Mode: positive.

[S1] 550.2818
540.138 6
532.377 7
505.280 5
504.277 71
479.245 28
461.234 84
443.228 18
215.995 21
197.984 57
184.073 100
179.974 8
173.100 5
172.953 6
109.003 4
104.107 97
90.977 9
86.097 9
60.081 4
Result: Neutral losses: CH2O2 to 504.277. Low-mass fragments fit 104.107 C5H14NO+, 86.097 C5H12N+. RT 423 s.

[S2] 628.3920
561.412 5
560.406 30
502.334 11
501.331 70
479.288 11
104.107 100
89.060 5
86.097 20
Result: Low-mass fragments fit 104.107 C5H14NO+, 86.097 C5H12N+. RT 469 s.

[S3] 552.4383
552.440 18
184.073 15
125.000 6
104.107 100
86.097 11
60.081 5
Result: Tentatively the lipid LPC O-21:0 (C29H62NO6P, [M+H]+). RT 495 s.
Peak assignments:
- 552.440 = precursor
- 184.073 = C5H15NO4P+
- 125.000 = C2H6O4P+
- 104.107 = C5H14NO+
- 86.097 = C5H12N+
- 60.081 = C3H10N+

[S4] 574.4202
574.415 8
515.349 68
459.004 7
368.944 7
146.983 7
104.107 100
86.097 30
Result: Tentatively the lipid LPC O-21:0 (C29H62NO6P, [M+Na]+). RT 496 s.
Peak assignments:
- 574.415 = precursor
- 515.349 = C26H53NaO6P+
- 146.983 = C2H5NaO4P+
- 104.107 = C5H14NO+
- 86.097 = C5H12N+

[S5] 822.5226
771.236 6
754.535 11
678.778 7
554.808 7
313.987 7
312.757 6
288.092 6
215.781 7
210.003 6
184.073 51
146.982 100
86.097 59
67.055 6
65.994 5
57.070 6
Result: Low-mass fragments fit 86.097 C5H12N+, 67.055 C5H7+, 57.070 C4H9+. RT 529 s.
